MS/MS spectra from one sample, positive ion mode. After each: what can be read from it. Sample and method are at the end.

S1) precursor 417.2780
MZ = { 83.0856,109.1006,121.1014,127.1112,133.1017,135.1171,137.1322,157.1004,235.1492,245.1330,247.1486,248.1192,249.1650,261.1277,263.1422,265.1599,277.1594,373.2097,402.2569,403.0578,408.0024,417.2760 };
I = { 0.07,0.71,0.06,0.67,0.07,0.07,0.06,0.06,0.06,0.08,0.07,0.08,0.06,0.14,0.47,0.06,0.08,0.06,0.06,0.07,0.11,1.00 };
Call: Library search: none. No formula scored well. Low-mass fragments fit 157.1004 C12H13+, 137.1322 C10H17+, 127.1112 C8H15O+, 121.1014 C9H13+, 109.1006 C8H13+, 83.0856 C6H11+. Retention time: 666 s.

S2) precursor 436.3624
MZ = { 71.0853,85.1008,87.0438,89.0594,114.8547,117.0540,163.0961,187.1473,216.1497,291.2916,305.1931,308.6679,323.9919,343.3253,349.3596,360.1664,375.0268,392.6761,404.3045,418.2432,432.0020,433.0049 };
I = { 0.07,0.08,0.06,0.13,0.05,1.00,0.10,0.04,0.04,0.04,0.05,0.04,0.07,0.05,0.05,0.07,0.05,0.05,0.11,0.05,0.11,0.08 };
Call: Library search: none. Candidate ion formulas, none certain: C23H50NO6+ 0.26. Low-mass fragments fit 117.0540 C5H9O3+, 89.0594 C4H9O2+, 87.0438 C4H7O2+, 85.1008 C6H13+, 71.0853 C5H11+. Retention time: 666 s.

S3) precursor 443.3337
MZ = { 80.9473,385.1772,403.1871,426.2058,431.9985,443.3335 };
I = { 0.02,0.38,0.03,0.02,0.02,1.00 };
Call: Best ion formula, uncertain: C23H48NaO6+. Another ion of the same compound would help confirm this. Retention time: 718 s.

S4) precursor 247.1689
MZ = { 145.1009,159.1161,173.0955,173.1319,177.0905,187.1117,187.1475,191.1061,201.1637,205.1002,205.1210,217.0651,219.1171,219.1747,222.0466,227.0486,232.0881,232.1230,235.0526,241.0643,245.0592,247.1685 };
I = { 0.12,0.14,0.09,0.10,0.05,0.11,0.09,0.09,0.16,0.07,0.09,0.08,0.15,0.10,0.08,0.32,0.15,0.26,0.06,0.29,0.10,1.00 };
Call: Composition C16H23O2+; not identified further. Retention time: 573 s.

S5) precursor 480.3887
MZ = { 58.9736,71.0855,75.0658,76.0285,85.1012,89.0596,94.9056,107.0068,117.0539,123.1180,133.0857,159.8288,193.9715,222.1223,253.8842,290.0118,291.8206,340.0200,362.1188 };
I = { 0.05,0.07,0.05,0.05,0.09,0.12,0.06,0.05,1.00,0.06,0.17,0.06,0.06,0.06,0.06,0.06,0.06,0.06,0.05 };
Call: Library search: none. Candidate ion formulas, none certain: C25H54NO7+ 0.56. The first would be C25H50O7 as [M+NH4]+. Under C25H54NO7+: fragments: 117.0539 C5H9O3+, 85.1012 C6H13+, 71.0855 C5H11+. Retention time: 664 s.

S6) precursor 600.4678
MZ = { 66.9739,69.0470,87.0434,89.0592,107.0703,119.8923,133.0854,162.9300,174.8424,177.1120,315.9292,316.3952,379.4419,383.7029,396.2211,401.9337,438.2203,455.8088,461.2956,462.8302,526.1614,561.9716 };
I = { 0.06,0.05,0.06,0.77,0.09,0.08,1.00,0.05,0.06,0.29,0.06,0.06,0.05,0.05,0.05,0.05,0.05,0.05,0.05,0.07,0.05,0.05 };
ion = ["","","C4H7O2+","C4H9O2+","C4H11O3+","","C6H13O3+","","","C8H17O4+","","","","","","","","","","","",""]
Call: Likely Polidocanol, CCCCCCCCCCCCOCCOCCOCCOCCOCCOCCOCCOCCOCCO or a close isomer (C30H62O10, [M+NH4]+). Class: Organooxygen compounds. A better scan would help confirm this. Retention time: 593 s.
Structure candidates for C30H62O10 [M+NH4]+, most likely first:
Polidocanol, CCCCCCCCCCCCOCCOCCOCCOCCOCCOCCOCCOCCOCCO 76%
something else 24%

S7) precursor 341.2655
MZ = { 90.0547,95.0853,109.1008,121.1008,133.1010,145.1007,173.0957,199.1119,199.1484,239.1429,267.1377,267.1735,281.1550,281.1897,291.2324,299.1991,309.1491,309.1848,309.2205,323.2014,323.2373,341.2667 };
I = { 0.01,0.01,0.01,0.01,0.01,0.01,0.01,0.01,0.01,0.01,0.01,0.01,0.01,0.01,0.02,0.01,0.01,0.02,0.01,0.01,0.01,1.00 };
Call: Composition C18H38NaO4+; not identified further. Another ion of the same compound would help confirm this. Retention time: 618 s.

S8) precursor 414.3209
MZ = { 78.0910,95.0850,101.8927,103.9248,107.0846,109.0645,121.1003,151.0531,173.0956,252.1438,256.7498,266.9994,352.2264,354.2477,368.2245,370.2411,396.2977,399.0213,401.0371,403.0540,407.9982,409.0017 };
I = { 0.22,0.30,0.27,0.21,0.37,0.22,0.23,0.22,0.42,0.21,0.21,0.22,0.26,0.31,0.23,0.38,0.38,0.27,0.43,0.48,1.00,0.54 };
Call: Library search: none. No formula scored well. Low-mass fragments fit 121.1003 C9H13+, 109.0645 C7H9O+, 107.0846 C8H11+, 95.0850 C7H11+. Retention time: 603 s.

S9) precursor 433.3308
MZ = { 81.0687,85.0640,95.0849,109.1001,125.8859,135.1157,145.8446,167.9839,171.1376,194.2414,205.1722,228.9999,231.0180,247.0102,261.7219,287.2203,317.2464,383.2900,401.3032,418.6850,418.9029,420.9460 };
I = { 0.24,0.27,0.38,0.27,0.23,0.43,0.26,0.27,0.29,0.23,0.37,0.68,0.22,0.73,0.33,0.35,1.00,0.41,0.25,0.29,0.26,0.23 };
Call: Composition C27H45O4+; not identified further. Retention time: 711 s.

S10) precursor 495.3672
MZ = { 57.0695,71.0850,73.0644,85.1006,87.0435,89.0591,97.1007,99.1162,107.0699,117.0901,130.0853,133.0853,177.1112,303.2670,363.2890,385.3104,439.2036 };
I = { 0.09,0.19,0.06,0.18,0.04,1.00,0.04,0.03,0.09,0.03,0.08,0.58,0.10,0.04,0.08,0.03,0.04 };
ion = ["C4H9+","C5H11+","C4H9O+","C6H13+","C4H7O2+","","C7H13+","","C4H11O3+","","","","","","C23H39O3+","",""]
Call: Ion C29H51O6+, likely [M+H]+ of C29H50O6; structure open. A better scan would help confirm this. Retention time: 680 s.

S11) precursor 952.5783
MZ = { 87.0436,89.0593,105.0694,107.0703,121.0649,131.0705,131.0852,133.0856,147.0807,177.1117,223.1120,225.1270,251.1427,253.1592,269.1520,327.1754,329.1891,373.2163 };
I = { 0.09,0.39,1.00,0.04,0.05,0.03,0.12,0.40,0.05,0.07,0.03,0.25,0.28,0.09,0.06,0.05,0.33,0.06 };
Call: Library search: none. No formula scored well. Low-mass fragments fit 133.0856 C6H13O3+, 131.0852 C10H11+, 121.0649 C8H9O+, 105.0694 C8H9+, 89.0593 C4H9O2+, 87.0436 C4H7O2+. Often a marker: 133.0856 (polyethylene glycol unit), 89.0593 (polyethylene glycol unit); isomers are possible. Retention time: 612 s.

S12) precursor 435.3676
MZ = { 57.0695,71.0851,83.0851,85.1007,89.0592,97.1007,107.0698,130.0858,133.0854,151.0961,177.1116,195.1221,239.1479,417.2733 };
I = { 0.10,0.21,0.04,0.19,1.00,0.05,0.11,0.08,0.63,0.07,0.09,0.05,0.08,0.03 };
ion = ["C4H9+","C5H11+","C6H11+","C6H13+","","C7H13+","C4H11O3+","","","C6H15O4+","","C8H19O5+","C10H23O6+",""]
Call: [M+H]+ of C24H50O6; a weak lead is CCCCCCCCCCCCCCOCCOCCOCCOCCOCCO or something close to it. Class: Organooxygen compounds. Retention time: 650 s.
Structure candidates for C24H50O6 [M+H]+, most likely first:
CCCCCCCCCCCCCCOCCOCCOCCOCCOCCO 53%
something else 47%

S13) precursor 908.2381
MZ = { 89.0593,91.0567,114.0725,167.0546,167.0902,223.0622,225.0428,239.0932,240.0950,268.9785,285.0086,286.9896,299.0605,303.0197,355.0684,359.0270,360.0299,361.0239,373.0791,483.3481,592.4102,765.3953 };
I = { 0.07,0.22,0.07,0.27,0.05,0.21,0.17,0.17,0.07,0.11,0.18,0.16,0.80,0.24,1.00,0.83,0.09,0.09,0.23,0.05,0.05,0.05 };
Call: Likely siloxane background ion. Retention time: 700 s.

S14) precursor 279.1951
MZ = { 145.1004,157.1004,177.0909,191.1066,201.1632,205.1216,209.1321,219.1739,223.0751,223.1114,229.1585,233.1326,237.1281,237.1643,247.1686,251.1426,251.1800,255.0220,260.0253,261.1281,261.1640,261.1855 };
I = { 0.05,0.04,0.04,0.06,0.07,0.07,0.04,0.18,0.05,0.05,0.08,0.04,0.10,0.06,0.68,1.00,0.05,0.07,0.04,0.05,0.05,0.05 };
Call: Composition C17H27O3+; not identified further. A better scan would help confirm this. Retention time: 574 s.

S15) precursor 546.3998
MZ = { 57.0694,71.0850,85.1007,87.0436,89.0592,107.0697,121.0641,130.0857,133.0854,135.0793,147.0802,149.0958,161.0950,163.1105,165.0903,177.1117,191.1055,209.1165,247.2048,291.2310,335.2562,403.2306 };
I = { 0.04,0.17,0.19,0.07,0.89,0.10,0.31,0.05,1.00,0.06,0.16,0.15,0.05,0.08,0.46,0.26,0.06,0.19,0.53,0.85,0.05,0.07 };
ion = ["","C5H11+","C6H13+","C4H7O2+","","C4H11O3+","C8H9O+","","","C9H11O+","C10H11O+","C10H13O+","C11H13O+","C11H15O+","C10H13O2+","","C12H15O2+","C12H17O3+","C17H27O+","C19H31O2+","","C20H35O8+"]
Call: [M+NH4]+ of C29H52O8; a weak lead is CCCCCCCCCc1ccc(OCCOCCOCCOCCOCCOCCOCCO)cc1 or something close to it. Class: Benzene and substituted derivatives. Retention time: 601 s.
Structure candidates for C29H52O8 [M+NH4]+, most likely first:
CCCCCCCCCc1ccc(OCCOCCOCCOCCOCCOCCOCCO)cc1 22%
CCCCCCC(C)(C)c1ccc(OCCOCCOCCOCCOCCOCCOCCO)cc1 18%
something else 60%

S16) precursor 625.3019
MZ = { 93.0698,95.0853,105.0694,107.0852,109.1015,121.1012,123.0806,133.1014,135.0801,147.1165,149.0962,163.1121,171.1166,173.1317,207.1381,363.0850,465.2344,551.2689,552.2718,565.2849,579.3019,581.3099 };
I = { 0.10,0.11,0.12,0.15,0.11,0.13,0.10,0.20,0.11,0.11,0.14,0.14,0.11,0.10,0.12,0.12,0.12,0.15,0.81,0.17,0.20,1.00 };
ion = ["C7H9+","C7H11+","C8H9+","C8H11+","C8H13+","C9H13+","C8H11O+","C10H13+","C9H11O+","C11H15+","C10H13O+","","C13H15+","C13H17+","","","C27H33N2O5+","","C35H38NO5+","","","C35H41N4O4+"]
Call: Composition C36H41N4O6+; not identified further. Class: Tetrapyrroles and derivatives. A better scan would help confirm this. Retention time: 622 s.
Structure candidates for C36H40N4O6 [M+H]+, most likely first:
C=Cc1c(C)c2cc3nc(c(CC(=O)OC)c4nc(cc5[nH]c(cc1[nH]2)c(C)c5CC)C(C)=C4C(=O)O)C(CCC(=O)OC)C3C 33%
something else 67%

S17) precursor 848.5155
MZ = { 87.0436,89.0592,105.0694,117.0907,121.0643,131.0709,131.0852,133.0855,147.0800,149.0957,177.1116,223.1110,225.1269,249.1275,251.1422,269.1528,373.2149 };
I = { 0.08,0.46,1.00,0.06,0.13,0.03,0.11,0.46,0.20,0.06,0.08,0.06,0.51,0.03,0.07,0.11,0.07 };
ion = ["C4H7O2+","","C8H9+","C6H13O2+","C8H9O+","","C10H11+","","C10H11O+","C10H13O+","","C16H15O+","C16H17O+","","C18H19O+","C18H21O2+","C26H29O2+"]
Call: Ion C46H74NO13+, likely [M+NH4]+ of C46H70O13; structure open. Retention time: 579 s.
Structure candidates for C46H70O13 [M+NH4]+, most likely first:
CC(OCCOCCOCCOCCOCCOCCOCCOCCOCCOCCOCCOCCOc1ccc(C(C)c2ccccc2)cc1)c1ccccc1 (in silico) 11%
something else 89%

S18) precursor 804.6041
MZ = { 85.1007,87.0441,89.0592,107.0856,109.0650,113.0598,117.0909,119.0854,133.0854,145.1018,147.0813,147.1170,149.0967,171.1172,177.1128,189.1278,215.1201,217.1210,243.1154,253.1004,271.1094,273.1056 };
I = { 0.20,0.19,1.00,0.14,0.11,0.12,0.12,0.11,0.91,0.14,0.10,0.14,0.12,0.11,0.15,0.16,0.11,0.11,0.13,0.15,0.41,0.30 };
ion = ["C6H13+","C4H7O2+","C4H9O2+","C8H11+","C7H9O+","C6H9O2+","C6H13O2+","C9H11+","C6H13O3+","","","C11H15+","","","","","","C14H17O2+","C19H15+","C20H13+","C20H15O+",""]
Call: Best ion formula, uncertain: C40H86NO14+. Retention time: 641 s.
Structure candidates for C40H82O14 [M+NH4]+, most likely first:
CCCCCCCCCCCCCCOCCOCCOCCOCCOCCOCCOCCOCCOCCOCCOCCOCCOCCO 18%
something else 82%

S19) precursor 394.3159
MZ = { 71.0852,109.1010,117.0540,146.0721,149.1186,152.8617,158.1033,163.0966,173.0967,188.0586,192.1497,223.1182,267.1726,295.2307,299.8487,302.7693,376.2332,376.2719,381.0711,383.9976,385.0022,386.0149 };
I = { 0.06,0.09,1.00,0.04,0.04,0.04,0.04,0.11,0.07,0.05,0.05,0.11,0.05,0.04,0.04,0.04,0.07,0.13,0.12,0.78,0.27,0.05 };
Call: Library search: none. No formula scored well. Low-mass fragments fit 117.0540 C5H9O3+, 109.1010 C8H13+, 71.0852 C5H11+. Retention time: 627 s.

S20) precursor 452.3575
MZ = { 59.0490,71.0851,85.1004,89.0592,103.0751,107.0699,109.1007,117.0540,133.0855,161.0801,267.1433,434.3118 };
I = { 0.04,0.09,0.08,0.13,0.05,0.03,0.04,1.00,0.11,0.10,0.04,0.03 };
ion = ["C3H7O+","C5H11+","C6H13+","C4H9O2+","C5H11O2+","","","C5H9O3+","C6H13O3+","C7H13O4+","C11H23O7+",""]
Call: [M+NH4]+ of C23H46O7; a weak lead is CCCCCCCCCCCCOCCOCCOCCOCCOCC(=O)OC or something close to it. Class: Carboxylic acids and derivatives. Retention time: 640 s.
Structure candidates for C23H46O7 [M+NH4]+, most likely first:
CCCCCCCCCCCCOCCOCCOCCOCCOCC(=O)OC 60%
CCCCCCCCCCCCOCCOCCOCCOCCOCCC(=O)O 4%
something else 36%

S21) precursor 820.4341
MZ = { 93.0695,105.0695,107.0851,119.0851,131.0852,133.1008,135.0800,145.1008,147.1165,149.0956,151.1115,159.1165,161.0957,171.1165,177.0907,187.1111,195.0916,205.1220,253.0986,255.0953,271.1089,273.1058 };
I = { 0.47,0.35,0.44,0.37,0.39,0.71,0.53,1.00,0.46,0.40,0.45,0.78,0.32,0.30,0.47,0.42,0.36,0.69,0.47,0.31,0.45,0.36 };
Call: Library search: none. No formula scored well. Low-mass fragments fit 171.1165 C13H15+, 159.1165 C12H15+, 151.1115 C10H15O+, 149.0956 C10H13O+, 147.1165 C11H15+, 145.1008 C11H13+, 135.0800 C9H11O+, 133.1008 C10H13+, 131.0852 C10H11+, 119.0851 C9H11+, 107.0851 C8H11+, 105.0695 C8H9+, 93.0695 C7H9+. Retention time: 584 s.

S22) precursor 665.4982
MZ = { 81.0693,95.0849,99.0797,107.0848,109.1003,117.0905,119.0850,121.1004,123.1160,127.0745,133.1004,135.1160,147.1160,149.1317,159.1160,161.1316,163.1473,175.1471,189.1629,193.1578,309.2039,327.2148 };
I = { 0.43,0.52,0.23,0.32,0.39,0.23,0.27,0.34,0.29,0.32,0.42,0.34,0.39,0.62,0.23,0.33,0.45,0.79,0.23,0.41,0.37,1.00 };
ion = ["C6H9+","C7H11+","C6H11O+","C8H11+","C8H13+","C6H13O2+","C9H11+","C9H13+","C9H15+","C7H11O2+","C10H13+","C10H15+","C11H15+","C11H17+","C12H15+","C12H17+","C12H19+","C13H19+","C14H21+","C13H21O+","C18H29O4+","C18H31O5+"]
Call: Best ion formula, uncertain: C39H69O8+. Retention time: 671 s.

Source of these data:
Source given for the study: environmental samples
Instrument: LTQ Orbitrap Elite
This injection: material: seawater dissolved organic matter; extract: PPL solid-phase extraction; setting: coastal pier, diel sampling; method: positive mode DDA LC-MS/MS, LTQ Orbitrap Elite
Data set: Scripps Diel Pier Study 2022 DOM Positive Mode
